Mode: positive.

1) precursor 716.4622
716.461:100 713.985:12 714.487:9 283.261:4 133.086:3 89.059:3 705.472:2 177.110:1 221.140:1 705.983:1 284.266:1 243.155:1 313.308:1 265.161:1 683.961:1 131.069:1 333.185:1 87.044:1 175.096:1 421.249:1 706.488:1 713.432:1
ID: Tentative composition C34H70NO12S+. This scan alone may not settle the call. Retention time: 7.3 min.
